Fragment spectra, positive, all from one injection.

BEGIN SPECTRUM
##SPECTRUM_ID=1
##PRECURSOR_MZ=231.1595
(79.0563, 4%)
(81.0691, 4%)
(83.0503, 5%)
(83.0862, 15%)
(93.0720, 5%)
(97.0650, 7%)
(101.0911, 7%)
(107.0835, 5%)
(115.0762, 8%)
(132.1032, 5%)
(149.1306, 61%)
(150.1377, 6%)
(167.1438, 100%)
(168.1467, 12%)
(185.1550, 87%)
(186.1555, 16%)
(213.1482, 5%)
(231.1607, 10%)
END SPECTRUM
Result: Composition C12H23O4+; not identified further. This scan alone may not settle the call. Elutes at 5.3 min.

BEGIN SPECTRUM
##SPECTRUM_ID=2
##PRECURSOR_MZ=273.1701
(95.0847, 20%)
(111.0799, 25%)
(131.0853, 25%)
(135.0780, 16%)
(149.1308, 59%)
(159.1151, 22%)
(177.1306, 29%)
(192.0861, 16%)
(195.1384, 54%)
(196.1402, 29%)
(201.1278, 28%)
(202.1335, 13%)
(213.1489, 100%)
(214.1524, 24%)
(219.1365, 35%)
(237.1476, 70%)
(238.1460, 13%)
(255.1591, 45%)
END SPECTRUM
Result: Composition C14H25O5+; not identified further. This ion alone may not settle the call. Elutes at 5.0 min.

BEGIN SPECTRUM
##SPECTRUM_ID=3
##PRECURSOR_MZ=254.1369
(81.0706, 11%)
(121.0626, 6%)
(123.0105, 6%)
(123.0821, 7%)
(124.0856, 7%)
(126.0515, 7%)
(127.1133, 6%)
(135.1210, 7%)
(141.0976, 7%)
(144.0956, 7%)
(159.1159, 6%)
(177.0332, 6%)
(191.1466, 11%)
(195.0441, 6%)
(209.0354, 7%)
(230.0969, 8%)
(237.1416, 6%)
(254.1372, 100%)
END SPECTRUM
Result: Composition C11H21NNaO4+; not identified further. This ion alone may not settle the call. Elutes at 5.0 min.

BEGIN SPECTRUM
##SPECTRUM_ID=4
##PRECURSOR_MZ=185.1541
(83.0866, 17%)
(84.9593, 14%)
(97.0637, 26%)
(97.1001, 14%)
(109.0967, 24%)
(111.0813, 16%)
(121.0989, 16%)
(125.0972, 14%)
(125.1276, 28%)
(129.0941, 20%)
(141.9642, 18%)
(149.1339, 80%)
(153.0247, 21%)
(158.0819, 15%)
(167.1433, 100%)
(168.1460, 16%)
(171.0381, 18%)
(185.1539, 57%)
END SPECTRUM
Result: [M+H]+ of C11H20O2; a weak lead is gamma-Undecalactone, CCCCCCCC1CCC(=O)O1 or something close to it. Elutes at 5.3 min.

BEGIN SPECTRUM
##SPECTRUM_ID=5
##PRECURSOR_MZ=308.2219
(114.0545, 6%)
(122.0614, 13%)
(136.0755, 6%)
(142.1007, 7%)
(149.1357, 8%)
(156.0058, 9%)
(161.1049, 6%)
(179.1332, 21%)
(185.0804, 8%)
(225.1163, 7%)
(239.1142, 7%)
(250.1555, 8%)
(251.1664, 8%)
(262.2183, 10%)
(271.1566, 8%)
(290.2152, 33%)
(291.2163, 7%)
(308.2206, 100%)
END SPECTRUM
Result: Ion C18H30NO3+, likely [M+H]+ of C18H29NO3; structure open. Elutes at 4.7 min.

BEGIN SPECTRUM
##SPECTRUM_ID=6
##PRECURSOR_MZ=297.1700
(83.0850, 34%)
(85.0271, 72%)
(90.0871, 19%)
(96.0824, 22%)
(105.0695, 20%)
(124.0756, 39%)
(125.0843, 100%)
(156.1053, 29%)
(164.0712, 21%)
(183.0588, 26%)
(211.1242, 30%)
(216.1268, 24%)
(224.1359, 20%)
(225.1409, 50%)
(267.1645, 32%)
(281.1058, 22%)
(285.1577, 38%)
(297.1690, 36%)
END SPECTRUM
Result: Small ions: 124.0756 C7H10NO+, 105.0695 C8H9+, 83.0850 C6H11+. Elutes at 4.6 min.

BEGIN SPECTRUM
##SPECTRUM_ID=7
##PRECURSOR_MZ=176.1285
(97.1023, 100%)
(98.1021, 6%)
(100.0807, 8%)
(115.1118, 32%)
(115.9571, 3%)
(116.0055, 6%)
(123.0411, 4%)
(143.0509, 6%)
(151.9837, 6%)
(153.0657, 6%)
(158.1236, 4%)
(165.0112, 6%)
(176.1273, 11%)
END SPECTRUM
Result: Ion formula probably C8H18NO3+. Elutes at 5.2 min.

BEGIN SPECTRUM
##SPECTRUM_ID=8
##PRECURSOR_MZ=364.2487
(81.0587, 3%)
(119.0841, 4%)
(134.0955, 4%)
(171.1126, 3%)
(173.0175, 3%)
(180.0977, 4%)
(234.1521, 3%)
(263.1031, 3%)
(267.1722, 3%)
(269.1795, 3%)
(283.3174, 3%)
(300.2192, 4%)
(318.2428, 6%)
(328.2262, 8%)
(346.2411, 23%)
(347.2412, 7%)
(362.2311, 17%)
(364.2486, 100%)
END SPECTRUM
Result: Composition C21H34NO4+; not identified further. Elutes at 4.5 min.

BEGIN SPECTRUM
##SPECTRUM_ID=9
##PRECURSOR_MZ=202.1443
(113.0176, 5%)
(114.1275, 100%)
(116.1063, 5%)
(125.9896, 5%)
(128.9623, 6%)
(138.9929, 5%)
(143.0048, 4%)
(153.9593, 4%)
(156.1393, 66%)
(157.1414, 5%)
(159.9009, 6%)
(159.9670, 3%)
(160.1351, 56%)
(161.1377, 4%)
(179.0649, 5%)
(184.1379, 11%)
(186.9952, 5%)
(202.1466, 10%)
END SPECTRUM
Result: Tentatively N-Acetylaminooctanoic acid, CCCCCCC(NC(C)=O)C(=O)O (C10H19NO3, [M+H]+). This scan alone may not settle the call. Elutes at 4.5 min.
Possible structures for C10H19NO3 [M+H]+ (probability): N-Acetylaminooctanoic acid, CCCCCCC(NC(C)=O)C(=O)O: 51% | none of these: 49%
Peaks: m/z 114.1275 C7H16N+ | m/z 116.1063 C6H14NO+ | m/z 156.1393 C9H18NO+

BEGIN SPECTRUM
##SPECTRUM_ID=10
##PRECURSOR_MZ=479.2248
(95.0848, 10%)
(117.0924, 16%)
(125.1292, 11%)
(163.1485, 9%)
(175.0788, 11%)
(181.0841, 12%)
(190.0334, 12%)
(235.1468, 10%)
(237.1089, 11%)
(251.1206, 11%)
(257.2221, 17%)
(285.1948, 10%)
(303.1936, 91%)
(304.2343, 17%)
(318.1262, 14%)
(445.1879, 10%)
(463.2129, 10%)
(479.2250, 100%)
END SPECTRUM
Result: Mass differences fit C6H8O6 to 303.1936. Small ions: 163.1485 C12H19+. Elutes at 5.7 min.

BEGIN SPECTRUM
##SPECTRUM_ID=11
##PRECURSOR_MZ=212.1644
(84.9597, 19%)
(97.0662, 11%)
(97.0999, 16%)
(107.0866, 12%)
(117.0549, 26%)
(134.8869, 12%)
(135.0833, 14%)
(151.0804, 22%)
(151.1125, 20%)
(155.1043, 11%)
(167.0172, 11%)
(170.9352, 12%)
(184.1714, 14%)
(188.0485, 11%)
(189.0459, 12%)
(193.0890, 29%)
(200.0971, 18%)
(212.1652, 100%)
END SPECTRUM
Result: Ion formula probably C12H22NO2+. Some main peaks are unassigned, so the spectrum may be mixed. Elutes at 4.7 min.

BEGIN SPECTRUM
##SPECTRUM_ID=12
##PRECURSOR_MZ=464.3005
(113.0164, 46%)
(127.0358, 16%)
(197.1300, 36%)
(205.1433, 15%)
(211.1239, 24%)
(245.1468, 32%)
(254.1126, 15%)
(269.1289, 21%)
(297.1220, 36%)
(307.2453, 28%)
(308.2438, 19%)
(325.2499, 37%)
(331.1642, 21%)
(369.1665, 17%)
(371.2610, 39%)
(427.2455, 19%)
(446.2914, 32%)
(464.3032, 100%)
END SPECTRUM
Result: Ion formula probably C26H42NO6+. Elutes at 4.6 min.

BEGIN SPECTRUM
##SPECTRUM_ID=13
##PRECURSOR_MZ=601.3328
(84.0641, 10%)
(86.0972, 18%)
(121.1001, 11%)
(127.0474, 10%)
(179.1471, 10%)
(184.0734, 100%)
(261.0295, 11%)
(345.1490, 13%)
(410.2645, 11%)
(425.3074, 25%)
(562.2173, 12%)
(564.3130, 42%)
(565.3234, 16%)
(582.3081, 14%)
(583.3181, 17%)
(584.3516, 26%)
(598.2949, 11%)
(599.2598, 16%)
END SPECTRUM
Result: Ion formula probably C30H51NO9P+. The selected precursor is its M+1 isotope peak. Elutes at 5.5 min.

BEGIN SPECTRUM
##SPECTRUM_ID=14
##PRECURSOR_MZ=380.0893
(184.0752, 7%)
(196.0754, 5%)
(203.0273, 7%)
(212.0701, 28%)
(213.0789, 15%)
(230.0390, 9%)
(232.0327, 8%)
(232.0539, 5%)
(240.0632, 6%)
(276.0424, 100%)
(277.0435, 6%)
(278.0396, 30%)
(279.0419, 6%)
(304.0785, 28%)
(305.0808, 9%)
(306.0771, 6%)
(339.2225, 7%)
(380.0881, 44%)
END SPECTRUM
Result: Ion formula probably C18H19ClNO6+. Elutes at 4.6 min.
Possible structures for C18H18ClNO6 [M+H]+ (probability): CC1CC2OC2C=CC=CC(=NO)Cc2c(Cl)c(O)cc(O)c2C(=O)O1: 14% | CCOC(=O)c1c(-c2cccc(O)c2Cl)cc(C)nc1COCC(=O)O (in silico): 5% | CCOC(=O)c1c(-c2cc(O)ccc2Cl)cc(C)nc1COCC(=O)O (in silico): 4% | none of these: 77%
Peaks: m/z 184.0752 C12H10NO+ | m/z 196.0754 C13H10NO+ | m/z 212.0701 C13H10NO2+ | m/z 213.0789 C13H11NO2+• | m/z 276.0424 C14H11ClNO3+ | m/z 380.0881 C18H19ClNO6+ (precursor)

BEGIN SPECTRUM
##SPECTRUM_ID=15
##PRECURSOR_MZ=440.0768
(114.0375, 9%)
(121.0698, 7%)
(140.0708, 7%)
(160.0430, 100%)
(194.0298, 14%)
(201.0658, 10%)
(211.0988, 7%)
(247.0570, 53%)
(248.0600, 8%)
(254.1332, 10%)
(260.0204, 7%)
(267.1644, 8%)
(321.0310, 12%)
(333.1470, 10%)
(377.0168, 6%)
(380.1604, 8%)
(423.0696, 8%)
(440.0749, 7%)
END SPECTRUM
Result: Small ions: 140.0708 C7H10NO2+. Elutes at 5.0 min.

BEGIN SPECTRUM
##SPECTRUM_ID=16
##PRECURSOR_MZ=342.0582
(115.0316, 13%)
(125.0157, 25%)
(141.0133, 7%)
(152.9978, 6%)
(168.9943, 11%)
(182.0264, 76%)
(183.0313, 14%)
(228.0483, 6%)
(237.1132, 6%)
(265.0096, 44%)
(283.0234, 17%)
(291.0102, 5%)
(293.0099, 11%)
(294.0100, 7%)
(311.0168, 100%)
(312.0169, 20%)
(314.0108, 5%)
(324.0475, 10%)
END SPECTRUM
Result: Mass differences fit H2O to 324.0475, CH5N to 311.0168. Elutes at 4.7 min.

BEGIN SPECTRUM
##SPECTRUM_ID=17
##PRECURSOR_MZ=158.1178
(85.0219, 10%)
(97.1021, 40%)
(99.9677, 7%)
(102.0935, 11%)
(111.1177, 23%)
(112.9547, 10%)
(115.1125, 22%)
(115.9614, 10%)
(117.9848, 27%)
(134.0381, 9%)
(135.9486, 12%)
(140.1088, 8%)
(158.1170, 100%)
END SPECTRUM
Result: Composition C8H16NO2+; not identified further. Elutes at 5.3 min.

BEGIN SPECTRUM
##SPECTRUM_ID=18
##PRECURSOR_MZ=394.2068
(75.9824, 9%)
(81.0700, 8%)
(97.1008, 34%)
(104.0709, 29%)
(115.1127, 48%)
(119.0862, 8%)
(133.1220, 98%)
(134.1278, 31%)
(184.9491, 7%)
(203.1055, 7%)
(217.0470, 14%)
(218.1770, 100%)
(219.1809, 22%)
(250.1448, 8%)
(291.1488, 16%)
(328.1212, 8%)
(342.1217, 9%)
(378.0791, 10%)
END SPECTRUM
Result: Ion formula probably C17H32NO9+. This scan alone may not settle the call. Elutes at 4.5 min.
Peaks: m/z 81.0700 C6H9+ | m/z 97.1008 C7H13+ | m/z 104.0709 C4H10NO2+ | m/z 115.1127 C7H15O+ | m/z 119.0862 C9H11+ | m/z 133.1220 C7H17O2+ | m/z 250.1448 C14H20NO3+

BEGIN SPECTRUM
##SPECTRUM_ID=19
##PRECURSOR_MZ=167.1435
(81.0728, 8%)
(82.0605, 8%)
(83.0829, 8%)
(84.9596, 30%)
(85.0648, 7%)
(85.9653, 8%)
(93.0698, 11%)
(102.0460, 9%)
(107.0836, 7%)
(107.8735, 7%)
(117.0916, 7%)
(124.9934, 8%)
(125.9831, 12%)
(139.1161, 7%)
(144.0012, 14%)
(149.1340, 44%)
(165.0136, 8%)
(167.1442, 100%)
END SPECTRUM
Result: Ion formula probably C11H19O+. Elutes at 5.3 min.

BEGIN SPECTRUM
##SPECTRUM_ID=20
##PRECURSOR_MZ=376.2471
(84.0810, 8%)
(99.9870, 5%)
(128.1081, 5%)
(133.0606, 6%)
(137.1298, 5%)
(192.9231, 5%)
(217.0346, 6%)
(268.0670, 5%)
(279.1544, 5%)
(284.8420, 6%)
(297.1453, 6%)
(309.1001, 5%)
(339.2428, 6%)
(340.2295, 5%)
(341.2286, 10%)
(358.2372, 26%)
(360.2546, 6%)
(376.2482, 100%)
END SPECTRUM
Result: Composition C22H34NO4+; not identified further. This scan alone may not settle the call. Elutes at 4.8 min.

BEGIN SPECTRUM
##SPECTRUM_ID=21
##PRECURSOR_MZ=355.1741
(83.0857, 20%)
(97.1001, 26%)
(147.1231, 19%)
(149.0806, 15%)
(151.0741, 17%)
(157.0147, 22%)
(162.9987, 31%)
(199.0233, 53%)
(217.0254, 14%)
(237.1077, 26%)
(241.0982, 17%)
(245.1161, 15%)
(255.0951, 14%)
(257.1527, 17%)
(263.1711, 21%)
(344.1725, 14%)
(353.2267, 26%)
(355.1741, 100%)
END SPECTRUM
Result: Small ions: 83.0857 C6H11+. Elutes at 5.1 min.

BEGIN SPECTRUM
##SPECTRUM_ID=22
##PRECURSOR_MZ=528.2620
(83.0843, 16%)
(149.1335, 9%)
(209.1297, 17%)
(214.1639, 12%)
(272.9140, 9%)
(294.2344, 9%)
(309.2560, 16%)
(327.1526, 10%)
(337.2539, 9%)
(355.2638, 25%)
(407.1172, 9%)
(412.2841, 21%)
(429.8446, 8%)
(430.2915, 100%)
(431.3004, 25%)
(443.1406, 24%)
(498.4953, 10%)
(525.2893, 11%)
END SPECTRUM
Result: Ion formula probably C26H42NO8S+. Elutes at 5.1 min.

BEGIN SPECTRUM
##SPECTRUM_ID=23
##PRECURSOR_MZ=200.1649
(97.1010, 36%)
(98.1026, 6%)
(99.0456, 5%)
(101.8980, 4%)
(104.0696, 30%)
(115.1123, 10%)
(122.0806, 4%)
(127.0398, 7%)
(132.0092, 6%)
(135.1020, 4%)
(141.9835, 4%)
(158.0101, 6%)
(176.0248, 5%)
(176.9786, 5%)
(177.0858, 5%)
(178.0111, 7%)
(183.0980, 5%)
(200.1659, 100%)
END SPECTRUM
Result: Ion formula probably C11H22NO2+. Elutes at 5.2 min.

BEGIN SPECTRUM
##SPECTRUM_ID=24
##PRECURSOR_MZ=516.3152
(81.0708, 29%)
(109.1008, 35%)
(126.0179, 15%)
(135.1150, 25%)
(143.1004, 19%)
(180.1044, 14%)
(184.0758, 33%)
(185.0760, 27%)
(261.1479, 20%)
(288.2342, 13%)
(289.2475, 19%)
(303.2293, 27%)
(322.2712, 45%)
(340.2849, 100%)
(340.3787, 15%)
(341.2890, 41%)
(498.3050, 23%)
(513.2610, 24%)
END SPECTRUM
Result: Mass differences fit H2O to 498.3050. Small ions: 109.1008 C8H13+. Elutes at 5.7 min.

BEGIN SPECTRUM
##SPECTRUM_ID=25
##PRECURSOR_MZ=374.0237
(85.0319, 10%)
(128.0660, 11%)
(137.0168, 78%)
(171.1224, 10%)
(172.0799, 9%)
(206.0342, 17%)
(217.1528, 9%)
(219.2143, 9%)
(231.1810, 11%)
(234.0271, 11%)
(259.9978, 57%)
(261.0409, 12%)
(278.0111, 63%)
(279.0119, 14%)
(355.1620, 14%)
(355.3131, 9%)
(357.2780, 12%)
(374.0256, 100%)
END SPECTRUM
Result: Tentatively Meloxicam, Cc1cnc(NC(=O)C2=C(O)c3ccccc3S(=O)(=O)N2C)s1 (C14H13N3O4S2, [M+Na]+). Elutes at 5.9 min.

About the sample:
Species: Homo sapiens
Instrument: maXis 4G
Study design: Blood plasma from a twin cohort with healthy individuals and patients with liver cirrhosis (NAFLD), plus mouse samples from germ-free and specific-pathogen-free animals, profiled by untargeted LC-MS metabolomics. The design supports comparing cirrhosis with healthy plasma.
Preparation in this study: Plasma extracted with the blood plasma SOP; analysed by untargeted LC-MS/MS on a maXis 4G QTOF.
Clinical group: healthy
Material: blood plasma
Title: Nobel twin study blood plasma
